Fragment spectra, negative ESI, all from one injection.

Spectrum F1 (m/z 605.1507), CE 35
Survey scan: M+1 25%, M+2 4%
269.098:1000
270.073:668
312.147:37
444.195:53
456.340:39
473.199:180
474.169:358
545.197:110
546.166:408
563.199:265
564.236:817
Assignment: The ion is C28H29O15-. This scan alone may not settle the call. Some main peaks are unassigned, so the spectrum may be mixed. RT 79.1 min.

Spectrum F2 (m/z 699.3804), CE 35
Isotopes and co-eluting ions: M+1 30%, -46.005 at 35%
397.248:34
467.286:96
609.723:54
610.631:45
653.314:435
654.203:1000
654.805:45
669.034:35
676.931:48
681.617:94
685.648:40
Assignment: Ion formula probably C32H59O16-. Another ion of the same compound would help confirm this. Some main peaks are unassigned, so the spectrum may be mixed. RT 79.3 min.

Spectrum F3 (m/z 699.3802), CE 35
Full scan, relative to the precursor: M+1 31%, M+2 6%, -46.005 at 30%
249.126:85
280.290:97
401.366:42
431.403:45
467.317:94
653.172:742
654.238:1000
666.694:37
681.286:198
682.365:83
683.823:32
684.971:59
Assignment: Ion formula probably C32H59O16-. Another ion of the same compound would help confirm this. Some main peaks are unassigned, so the spectrum may be mixed. RT 79.3 min.

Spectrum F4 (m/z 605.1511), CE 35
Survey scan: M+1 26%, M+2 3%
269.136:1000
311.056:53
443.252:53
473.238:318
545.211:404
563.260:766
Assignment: The ion is C28H29O15-. This scan alone may not settle the call. Some main peaks are unassigned, so the spectrum may be mixed. RT 79.3 min.

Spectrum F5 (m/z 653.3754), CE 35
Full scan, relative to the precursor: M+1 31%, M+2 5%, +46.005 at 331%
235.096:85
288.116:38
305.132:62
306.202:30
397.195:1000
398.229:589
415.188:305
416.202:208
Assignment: Ion formula probably C31H57O14-. This scan alone may not settle the call. RT 79.3 min.

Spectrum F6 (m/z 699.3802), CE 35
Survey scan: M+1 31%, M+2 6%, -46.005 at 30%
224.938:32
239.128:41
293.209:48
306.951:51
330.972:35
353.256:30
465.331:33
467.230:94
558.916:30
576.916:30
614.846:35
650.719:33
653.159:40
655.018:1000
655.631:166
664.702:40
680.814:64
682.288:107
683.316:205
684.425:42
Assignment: Ion formula probably C32H59O16-. Another ion of the same compound would help confirm this. Some main peaks are unassigned, so the spectrum may be mixed. RT 79.3 min.

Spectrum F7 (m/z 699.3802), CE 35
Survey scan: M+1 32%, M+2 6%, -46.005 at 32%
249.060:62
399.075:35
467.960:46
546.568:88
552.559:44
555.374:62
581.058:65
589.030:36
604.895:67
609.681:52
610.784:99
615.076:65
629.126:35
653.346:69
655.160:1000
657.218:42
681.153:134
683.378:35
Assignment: Ion formula probably C32H59O16-. Another ion of the same compound would help confirm this. Some main peaks are unassigned, so the spectrum may be mixed. RT 79.4 min.

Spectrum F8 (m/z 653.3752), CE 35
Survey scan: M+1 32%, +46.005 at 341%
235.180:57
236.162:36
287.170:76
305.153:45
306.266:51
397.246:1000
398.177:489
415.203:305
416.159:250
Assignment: Ion formula probably C31H57O14-. This scan alone may not settle the call. RT 79.4 min.

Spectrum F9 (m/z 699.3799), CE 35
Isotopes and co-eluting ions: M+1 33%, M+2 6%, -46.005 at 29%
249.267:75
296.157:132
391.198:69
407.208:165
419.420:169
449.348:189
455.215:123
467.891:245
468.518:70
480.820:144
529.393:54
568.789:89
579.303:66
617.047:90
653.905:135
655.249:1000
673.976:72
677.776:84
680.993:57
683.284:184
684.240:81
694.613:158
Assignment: Ion formula probably C32H59O16-. Another ion of the same compound would help confirm this. Some main peaks are unassigned, so the spectrum may be mixed. RT 79.4 min.

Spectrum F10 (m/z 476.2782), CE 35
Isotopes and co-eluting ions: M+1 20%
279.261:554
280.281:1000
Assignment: The ion is C23H43NO7P-. This scan alone may not settle the call. RT 79.5 min.

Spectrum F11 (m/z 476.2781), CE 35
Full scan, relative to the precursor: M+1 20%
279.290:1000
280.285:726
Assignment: The ion is C23H43NO7P-. This scan alone may not settle the call. RT 79.5 min.

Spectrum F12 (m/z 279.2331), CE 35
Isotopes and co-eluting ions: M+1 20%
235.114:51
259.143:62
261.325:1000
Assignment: Ion formula probably C18H31O2-. Some main peaks are unassigned, so the spectrum may be mixed. RT 79.6 min.

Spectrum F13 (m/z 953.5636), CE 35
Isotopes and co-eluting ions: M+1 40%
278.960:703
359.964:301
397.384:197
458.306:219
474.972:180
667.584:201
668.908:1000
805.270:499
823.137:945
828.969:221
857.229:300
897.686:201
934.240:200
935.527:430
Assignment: Ion formula probably C46H87N2O14P2-. Another ion of the same compound would help confirm this. Some main peaks are unassigned, so the spectrum may be mixed. RT 79.6 min.

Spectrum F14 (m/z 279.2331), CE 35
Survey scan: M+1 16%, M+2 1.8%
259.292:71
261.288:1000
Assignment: Ion formula probably C18H31O2-. Some main peaks are unassigned, so the spectrum may be mixed. RT 79.6 min.

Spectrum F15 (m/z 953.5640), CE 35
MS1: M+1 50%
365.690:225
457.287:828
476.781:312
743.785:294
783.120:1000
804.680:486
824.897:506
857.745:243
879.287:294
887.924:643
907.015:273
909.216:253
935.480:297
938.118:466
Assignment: Ion formula probably C46H87N2O14P2-. Another ion of the same compound would help confirm this. Some main peaks are unassigned, so the spectrum may be mixed. RT 79.7 min.

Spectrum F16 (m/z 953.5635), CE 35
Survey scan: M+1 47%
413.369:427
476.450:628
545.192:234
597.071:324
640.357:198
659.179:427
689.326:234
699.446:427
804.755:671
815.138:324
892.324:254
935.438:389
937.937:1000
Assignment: Ion formula probably C46H87N2O14P2-. Another ion of the same compound would help confirm this. Some main peaks are unassigned, so the spectrum may be mixed. RT 79.7 min.

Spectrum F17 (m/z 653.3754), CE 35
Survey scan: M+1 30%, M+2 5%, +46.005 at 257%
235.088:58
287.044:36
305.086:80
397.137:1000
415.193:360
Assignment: Ion formula probably C31H57O14-. RT 79.8 min.

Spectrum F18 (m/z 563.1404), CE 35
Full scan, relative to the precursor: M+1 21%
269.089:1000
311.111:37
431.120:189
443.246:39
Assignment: Ion formula probably C26H27O14-. RT 79.9 min.
Fragment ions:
  269.089: C9H17O9-
  431.120: C18H23O12-
Ranked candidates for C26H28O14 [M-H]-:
  Schaftoside, O=c1cc(-c2ccc(O)cc2)oc2c(C3OCC(O)C(O)C3O)c(O)c(C3OC(CO)C(O)C(O)C3O)c(O)c12 (0.26)
  something else (0.74)

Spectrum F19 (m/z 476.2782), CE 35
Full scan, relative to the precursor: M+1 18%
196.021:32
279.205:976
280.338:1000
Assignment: Ion formula probably C23H43NO7P-. This scan alone may not settle the call. Some main peaks are unassigned, so the spectrum may be mixed. RT 80.0 min.

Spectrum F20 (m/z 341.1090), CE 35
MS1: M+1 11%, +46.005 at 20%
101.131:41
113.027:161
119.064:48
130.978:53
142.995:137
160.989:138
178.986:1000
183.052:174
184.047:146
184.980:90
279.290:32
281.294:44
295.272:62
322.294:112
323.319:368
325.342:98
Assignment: Ion formula probably C12H21O11-. Some main peaks are unassigned, so the spectrum may be mixed. RT 80.0 min.

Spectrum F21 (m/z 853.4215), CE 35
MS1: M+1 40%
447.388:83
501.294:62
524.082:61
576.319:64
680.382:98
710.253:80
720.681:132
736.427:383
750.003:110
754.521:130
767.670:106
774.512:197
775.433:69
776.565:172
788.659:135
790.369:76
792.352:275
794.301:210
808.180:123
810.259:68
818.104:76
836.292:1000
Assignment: Ion formula probably C43H65O17-. This scan alone may not settle the call. Some main peaks are unassigned, so the spectrum may be mixed. RT 80.0 min.

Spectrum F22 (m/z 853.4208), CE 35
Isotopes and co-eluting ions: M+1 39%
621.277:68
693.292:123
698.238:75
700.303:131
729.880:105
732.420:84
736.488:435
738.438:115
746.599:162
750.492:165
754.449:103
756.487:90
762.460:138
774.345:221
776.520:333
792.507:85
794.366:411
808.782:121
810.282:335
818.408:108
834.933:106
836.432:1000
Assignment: Ion formula probably C43H65O17-. This scan alone may not settle the call. Some main peaks are unassigned, so the spectrum may be mixed. RT 80.0 min.

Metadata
Listed for the study as a whole: Petroselinum crispum, blank sample
Mass spectrometer: LTQ-FT (Thermo Fisher Scientific)
Sample: tissue: shoot; treatment: greenhouse grown, 34S labeled; organism: Petroselinum crispum
Dataset: LC-MS analysis of parsley
